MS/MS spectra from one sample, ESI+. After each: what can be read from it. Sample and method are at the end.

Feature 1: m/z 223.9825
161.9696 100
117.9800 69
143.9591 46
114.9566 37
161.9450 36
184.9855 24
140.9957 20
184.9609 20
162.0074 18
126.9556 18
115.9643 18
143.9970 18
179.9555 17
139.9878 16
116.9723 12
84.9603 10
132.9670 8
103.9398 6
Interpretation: Likely inorganic or metal-containing ion. Confidence 0.80. Retention 12.0 min.

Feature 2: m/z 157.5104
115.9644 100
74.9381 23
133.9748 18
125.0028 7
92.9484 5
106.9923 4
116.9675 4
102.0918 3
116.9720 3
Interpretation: Likely inorganic or metal-containing ion. Confidence 0.80. Retention 11.8 min.

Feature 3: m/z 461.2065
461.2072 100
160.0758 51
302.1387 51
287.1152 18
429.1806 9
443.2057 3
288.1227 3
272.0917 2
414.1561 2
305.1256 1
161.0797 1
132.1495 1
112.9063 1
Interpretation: Candidate ion formulas, none certain: C19H33N4O7S+ (score 0.12, explains 79%). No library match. Retention 11.9 min.

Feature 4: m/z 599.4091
599.4099 100 C40H55O4+ (precursor)
507.3468 56
221.1532 41
233.1537 34 C15H21O2+
165.0911 20 C10H13O2+
157.1012 19 C12H13+
107.0859 19 C8H11+
169.1016 15 C13H13+
119.0859 14 C9H11+
143.0853 14 C11H11+
121.1015 13 C9H13+
281.1898 13
207.1375 13
203.1429 12 C14H19O+
145.1016 12 C11H13+
171.1168 12 C13H15+
135.0803 11 C9H11O+
159.1170 11 C12H15+
Interpretation: Composition C40H55O4+; not identified further. Class: Prenol lipids. Confidence 0.95. Retention 11.9 min.

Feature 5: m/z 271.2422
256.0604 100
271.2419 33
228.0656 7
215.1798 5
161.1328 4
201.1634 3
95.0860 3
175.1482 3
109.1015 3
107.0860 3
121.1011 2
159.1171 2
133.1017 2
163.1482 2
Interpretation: Composition C20H31+; not identified further. This scan alone may not settle the call. Retention 11.1 min.

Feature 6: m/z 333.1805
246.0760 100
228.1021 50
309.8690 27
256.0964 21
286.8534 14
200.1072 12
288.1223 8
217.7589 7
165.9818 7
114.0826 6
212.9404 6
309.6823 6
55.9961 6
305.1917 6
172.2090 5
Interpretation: Ion formula probably C18H25N2O4+. Retention 11.2 min.

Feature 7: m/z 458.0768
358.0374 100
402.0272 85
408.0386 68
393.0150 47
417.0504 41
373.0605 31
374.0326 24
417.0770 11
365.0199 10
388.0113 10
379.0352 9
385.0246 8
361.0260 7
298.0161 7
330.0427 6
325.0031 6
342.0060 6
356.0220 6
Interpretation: Candidate ion formulas, none certain: C18H20NO11S+ (score 0.29, explains 96%). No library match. Retention 11.0 min.

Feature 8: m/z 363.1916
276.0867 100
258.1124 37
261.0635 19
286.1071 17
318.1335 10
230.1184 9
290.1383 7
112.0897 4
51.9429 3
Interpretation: Ion formula probably C19H27N2O5+. Retention 10.7 min.

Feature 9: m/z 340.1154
298.0686 100 C14H13NNaO5+ loss of C3H6
297.0607 42
282.0373 37 C13H9NNaO5+ loss of C4H10
283.0446 20
340.1147 14 C17H19NNaO5+ (precursor)
184.7903 3
84.8970 3
257.3054 3
63.9405 2
Interpretation: Ion formula probably C17H19NNaO5+. This ion alone may not settle the call. Confidence 0.86. Retention 10.7 min.

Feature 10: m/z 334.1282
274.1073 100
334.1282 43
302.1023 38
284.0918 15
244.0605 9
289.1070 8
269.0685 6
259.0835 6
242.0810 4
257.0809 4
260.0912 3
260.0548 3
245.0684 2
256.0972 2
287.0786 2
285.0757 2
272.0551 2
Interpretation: C17H20NO6+; most likely C17H19NO6 as [M+H]+. No structure assigned. Retention 11.5 min.

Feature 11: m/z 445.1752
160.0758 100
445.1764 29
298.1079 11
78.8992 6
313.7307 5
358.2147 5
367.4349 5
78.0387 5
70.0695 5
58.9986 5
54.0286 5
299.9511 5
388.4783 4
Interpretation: Candidate ion formulas, none certain: C26H25N2O5+ (score 0.18, explains 37%). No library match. Retention 11.4 min.

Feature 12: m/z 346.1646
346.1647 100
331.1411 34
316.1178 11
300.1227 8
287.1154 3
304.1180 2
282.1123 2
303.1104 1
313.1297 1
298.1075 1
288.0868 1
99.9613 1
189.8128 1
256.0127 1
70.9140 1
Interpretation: Ion formula probably C19H24NO5+. Retention 10.8 min.

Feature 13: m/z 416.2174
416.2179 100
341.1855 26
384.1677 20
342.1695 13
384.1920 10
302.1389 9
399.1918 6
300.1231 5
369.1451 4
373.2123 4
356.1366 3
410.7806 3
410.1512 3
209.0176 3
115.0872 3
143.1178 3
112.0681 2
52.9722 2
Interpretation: Neutral losses: NH3 to 399.1918, CH4O to 384.1920, HNCO to 373.2123. Low-mass fragments fit 115.0872 C5H11N2O+. No formula scored well. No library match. Retention 10.9 min.

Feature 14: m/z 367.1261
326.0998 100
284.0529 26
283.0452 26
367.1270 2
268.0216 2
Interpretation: No formula scored well. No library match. Retention 10.9 min.

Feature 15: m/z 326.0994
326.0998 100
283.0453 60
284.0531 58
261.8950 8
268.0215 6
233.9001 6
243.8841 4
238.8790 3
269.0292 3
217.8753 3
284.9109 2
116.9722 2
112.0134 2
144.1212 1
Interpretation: Neutral losses: C3H6 to 284.0531. Candidate ion formulas, none certain: C13H16N3O7+ (score 0.09, explains 54%). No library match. Retention 10.9 min.

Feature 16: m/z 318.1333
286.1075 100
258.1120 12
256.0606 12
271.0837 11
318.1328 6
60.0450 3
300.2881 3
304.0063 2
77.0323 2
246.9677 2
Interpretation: Neutral losses: CH4O to 286.1075. Candidate ion formulas, none certain: C17H20NO5+ (score 0.78, explains 39%). The first would be C17H19NO5 as [M+H]+. Under C17H20NO5+: fragment formulas: 286.1075 C16H16NO4+, 256.0606 C14H10NO4+. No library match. Retention 12.1 min.

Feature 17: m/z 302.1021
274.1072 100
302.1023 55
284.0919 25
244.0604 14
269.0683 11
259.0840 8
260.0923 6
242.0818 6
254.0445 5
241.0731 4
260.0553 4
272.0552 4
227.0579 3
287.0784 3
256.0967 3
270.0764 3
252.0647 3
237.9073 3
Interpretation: C16H16NO5+; most likely C16H15NO5 as [M+H]+. No structure assigned. Retention 11.5 min.

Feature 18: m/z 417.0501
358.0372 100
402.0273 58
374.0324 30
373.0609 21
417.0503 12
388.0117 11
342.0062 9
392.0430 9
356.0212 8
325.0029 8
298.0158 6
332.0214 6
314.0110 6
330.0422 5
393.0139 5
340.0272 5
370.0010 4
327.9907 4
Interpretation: Neutral losses: CO2 to 373.0609. Candidate ion formulas, none certain: C17H13N4O7S+ (score 0.28, explains 97%). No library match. Retention 11.0 min.

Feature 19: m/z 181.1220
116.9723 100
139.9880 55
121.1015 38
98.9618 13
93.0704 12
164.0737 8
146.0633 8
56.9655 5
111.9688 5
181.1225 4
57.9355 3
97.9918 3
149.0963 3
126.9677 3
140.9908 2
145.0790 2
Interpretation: Ion formula probably C11H17O2+. This spectrum alone may not be enough to confirm it. Much of the strong signal is not assigned to this ion. Retention 11.0 min.

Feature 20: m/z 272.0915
229.0735 100 C13H11NO3+•
272.0925 83 C15H14NO4+ (precursor)
240.1021 42
257.1046 35
242.0812 23 C14H12NO3+ loss of CH2O
244.0607 13 C13H10NO4+ loss of C2H4
230.8922 8
248.9023 8
257.0647 6
228.0655 5 C13H10NO3+ loss of C2H4O
158.9616 5
128.9510 4
244.0969 4
Interpretation: Ion formula probably C15H14NO4+. Confidence 0.79. Retention 10.6 min.
Ranked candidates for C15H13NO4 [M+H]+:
0.13 Pummeline, COc1cc(O)c2c(=O)c3ccc(O)cc3n(C)c2c1
0.05 4-hydroxy-2,7-dimethoxy-10H-acridin-9-one, COc1ccc2[nH]c3c(O)cc(OC)cc3c(=O)c2c1
0.04 4,5-dimethoxy-2-(pyridine-4-carbonyl)benzaldehyde, COc1cc(C=O)c(C(=O)c2ccncc2)cc1OC
0.78 not listed

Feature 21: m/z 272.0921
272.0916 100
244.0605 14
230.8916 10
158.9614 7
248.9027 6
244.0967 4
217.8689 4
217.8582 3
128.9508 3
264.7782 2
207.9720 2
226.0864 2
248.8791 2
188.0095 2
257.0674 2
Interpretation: Ion formula probably C15H14NO4+. Retention 11.3 min.

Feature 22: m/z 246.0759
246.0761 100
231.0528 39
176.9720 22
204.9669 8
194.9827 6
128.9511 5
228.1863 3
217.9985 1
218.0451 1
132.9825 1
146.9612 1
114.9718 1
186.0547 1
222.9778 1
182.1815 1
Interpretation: Tentatively Haplopine, COc1c2ccoc2nc2c(OC)c(O)ccc12 or a related isomer (C13H11NO4, [M+H]+). Retention 11.1 min.

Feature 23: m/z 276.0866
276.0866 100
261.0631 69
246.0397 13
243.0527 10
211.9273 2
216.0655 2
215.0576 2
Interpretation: C14H14NO5+; most likely C14H13NO5 as [M+H]+. No structure assigned. Retention 10.7 min.

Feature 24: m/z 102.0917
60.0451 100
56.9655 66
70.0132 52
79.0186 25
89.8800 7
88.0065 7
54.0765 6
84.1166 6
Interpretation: Neutral losses: C3H6 to 60.0451. Low-mass fragments fit 60.0451 C2H6NO+. No formula scored well. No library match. Retention 11.7 min.

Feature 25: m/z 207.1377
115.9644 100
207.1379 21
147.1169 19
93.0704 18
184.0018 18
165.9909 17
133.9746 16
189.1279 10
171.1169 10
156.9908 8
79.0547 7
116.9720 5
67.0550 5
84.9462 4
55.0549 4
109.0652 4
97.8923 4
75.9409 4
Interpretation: Ion formula probably C13H19O2+. Much of the strong signal is not assigned to this ion. Retention 12.0 min.

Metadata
Organism: Gossypium
Acquired on: Q Exactive
Preparation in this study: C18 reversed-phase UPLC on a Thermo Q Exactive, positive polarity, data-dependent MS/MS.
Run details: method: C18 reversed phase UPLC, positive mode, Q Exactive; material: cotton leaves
Study: Massive Cotton pos gutcontent faeces
MassIVE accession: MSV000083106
